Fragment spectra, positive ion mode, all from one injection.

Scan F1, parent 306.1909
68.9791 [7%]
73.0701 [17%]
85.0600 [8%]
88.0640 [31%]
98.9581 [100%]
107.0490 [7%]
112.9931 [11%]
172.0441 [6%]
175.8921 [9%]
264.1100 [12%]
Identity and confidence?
Tentative composition C14H28NO6+. A better scan would help confirm this. Much of the strong signal is not assigned to this ion. Eluted at 37.2 min.

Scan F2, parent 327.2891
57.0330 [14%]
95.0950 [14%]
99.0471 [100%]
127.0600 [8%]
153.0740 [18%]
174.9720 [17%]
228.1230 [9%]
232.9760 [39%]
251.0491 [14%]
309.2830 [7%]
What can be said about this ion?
No formula scored well. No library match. Eluted at 37.3 min.

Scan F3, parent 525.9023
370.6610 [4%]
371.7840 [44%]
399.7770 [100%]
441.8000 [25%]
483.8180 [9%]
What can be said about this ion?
Reads as inorganic or metal-containing ion. Estimated probability 0.65. Eluted at 37.3 min.

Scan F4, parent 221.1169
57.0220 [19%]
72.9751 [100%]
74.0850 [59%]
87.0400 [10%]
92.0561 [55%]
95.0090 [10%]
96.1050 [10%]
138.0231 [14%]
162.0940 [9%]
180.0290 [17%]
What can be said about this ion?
Tentative composition C13H17O3+. Possibly formed in the source. Much of the strong signal is not assigned to this ion. Eluted at 37.3 min.

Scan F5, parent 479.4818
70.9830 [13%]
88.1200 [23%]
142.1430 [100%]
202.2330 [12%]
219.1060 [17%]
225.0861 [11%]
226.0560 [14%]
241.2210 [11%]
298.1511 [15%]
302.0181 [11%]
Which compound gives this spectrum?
No formula scored well. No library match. Eluted at 37.3 min.

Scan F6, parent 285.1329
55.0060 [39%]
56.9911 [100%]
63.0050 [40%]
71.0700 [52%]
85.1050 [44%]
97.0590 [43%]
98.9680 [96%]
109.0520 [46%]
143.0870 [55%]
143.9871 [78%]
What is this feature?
No formula scored well. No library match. Eluted at 37.3 min.

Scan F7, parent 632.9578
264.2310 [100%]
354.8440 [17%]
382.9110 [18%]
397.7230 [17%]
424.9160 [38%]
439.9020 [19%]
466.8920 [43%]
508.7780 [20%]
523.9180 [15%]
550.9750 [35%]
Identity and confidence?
Reads as inorganic or metal-containing ion. Estimated probability 0.65. Eluted at 37.3 min.

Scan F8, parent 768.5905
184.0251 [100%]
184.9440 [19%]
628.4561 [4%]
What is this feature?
Tentative composition C44H83NO7P+. Eluted at 37.3 min.

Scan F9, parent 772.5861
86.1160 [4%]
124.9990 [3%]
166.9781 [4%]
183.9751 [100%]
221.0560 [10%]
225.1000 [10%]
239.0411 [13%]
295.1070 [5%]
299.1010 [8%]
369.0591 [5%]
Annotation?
Composition C43H83NO8P+; not identified further. A better scan would help confirm this. Eluted at 37.4 min.

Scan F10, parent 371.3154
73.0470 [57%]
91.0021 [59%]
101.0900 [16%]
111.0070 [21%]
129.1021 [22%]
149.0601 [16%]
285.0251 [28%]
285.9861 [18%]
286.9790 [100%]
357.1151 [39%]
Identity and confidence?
No formula scored well. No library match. Eluted at 37.4 min.

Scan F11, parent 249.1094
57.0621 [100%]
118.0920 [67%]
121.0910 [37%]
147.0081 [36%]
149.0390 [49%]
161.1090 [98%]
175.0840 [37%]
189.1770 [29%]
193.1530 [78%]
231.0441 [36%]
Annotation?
Tentative composition C12H18NaO4+. Another ion of the same compound would help confirm this. Much of the strong signal is not assigned to this ion. Eluted at 37.4 min.

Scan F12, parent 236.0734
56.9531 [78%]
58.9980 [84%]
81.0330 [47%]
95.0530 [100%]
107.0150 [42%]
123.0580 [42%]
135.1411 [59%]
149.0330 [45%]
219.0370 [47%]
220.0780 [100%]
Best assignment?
Losses from the precursor: C2H8NO4P to 95.0530. No formula scored well. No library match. Eluted at 37.5 min.

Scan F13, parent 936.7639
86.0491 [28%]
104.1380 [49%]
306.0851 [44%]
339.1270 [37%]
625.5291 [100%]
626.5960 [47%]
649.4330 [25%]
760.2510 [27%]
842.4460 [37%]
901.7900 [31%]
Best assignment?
Tentative composition C59H102NO7+. Another ion of the same compound would help confirm this. Much of the strong signal is not assigned to this ion. Eluted at 37.5 min.

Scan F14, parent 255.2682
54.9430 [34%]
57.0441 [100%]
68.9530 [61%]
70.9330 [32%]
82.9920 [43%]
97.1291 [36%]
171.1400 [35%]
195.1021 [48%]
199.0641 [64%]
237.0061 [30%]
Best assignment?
No formula scored well. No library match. Eluted at 37.5 min.

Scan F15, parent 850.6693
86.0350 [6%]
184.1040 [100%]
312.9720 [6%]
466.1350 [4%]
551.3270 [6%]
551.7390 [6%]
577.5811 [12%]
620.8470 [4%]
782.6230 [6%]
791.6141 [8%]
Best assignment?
Tentative composition C50H93NO7P+. Much of the strong signal is not assigned to this ion. Eluted at 37.5 min.

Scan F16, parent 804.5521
86.0600 [11%] (C4H8NO+)
146.9801 [18%]
184.0520 [23%]
313.2650 [7%]
495.2501 [12%] (C26H40O7P+)
551.3281 [18%]
607.4580 [17%]
621.5731 [100%]
663.3280 [7%]
745.5701 [52%]
Annotation?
Tentative composition C44H80NNaO8P+. A better scan would help confirm this. Estimated probability 0.66. Eluted at 37.6 min.

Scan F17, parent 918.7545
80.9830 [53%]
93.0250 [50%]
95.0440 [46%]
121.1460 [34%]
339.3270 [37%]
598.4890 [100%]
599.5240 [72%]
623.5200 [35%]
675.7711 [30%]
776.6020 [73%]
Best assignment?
Tentative composition C59H100NO6+. Much of the strong signal is not assigned to this ion. Eluted at 37.6 min.

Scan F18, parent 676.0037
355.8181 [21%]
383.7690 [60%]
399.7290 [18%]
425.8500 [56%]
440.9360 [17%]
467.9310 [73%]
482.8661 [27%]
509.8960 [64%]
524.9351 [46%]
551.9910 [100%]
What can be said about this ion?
Reads as inorganic or metal-containing ion. Estimated probability 0.65. Eluted at 37.6 min.

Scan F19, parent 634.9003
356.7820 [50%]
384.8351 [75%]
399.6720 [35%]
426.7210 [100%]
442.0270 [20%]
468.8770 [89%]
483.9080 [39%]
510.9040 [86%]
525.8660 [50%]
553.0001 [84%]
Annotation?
Reads as inorganic or metal-containing ion. Estimated probability 0.65. Eluted at 37.6 min.

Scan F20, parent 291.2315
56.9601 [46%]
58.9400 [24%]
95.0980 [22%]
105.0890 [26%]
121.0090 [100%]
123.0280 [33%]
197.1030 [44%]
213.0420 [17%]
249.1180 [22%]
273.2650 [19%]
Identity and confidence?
No formula scored well. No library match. Eluted at 37.6 min.

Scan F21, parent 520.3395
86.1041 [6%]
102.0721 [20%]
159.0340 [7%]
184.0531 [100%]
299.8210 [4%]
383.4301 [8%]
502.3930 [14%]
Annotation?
Composition C26H51NO7P+; not identified further. A better scan would help confirm this. Eluted at 37.6 min.

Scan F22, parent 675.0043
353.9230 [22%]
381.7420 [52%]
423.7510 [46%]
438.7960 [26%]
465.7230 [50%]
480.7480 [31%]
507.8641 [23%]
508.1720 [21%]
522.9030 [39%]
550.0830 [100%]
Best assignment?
Reads as inorganic or metal-containing ion. Estimated probability 0.65. Eluted at 37.6 min.

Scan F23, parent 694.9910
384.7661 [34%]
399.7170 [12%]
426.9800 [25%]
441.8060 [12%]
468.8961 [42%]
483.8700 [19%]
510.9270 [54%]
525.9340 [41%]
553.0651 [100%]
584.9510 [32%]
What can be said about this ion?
Reads as inorganic or metal-containing ion. Estimated probability 0.65. Eluted at 37.6 min.

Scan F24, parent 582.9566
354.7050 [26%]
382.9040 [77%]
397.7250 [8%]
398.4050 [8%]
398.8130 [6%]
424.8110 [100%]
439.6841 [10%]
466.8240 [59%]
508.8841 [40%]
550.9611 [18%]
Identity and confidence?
Reads as inorganic or metal-containing ion. Estimated probability 0.65. Eluted at 37.7 min.

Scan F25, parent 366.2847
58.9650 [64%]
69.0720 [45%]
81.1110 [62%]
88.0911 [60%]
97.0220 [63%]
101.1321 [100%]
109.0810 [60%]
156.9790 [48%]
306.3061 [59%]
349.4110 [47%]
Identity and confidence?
Tentative composition C18H40NO6+. Much of the strong signal is not assigned to this ion. Eluted at 37.7 min.

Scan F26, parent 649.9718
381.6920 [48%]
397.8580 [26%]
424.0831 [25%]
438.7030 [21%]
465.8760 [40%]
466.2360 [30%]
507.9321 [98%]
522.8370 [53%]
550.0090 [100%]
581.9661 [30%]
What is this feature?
Reads as inorganic or metal-containing ion. Estimated probability 0.65. Eluted at 37.7 min.

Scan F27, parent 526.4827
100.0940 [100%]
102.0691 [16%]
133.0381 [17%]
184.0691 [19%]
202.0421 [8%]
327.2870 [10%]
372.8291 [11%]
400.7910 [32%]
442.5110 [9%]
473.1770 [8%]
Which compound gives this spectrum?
Tentative composition C32H64NO4+. Much of the strong signal is not assigned to this ion. Eluted at 37.7 min.

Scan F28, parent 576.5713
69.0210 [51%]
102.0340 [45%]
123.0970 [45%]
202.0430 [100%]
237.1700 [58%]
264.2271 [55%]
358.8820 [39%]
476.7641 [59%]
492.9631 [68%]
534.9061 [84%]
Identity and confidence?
No formula scored well. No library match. Eluted at 37.7 min.

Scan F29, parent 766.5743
184.1111 [100%] (C13H14N+)
264.1800 [6%]
467.3150 [5%]
468.5340 [3%]
523.4160 [3%]
577.3490 [3%]
583.4220 [3%]
625.5970 [12%]
707.5880 [11%]
Annotation?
Tentative composition C44H81NO7P+. Estimated probability 0.74. Eluted at 37.7 min.

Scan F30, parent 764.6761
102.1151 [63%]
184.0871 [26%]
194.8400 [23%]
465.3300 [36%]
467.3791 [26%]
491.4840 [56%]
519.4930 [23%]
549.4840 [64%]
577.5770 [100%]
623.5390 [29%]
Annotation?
Tentative composition C47H90NO6+. Eluted at 37.7 min.

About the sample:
Species: Homo sapiens
Instrument: Orbitrap Eclipse
Preparation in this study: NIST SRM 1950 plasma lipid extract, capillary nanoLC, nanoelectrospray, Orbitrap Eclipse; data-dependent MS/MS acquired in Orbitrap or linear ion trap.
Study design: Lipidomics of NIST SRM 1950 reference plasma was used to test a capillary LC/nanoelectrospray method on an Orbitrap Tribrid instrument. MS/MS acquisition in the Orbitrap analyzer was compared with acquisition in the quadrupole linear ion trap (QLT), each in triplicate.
Method: MS/MS in quadrupole linear ion trap
Material: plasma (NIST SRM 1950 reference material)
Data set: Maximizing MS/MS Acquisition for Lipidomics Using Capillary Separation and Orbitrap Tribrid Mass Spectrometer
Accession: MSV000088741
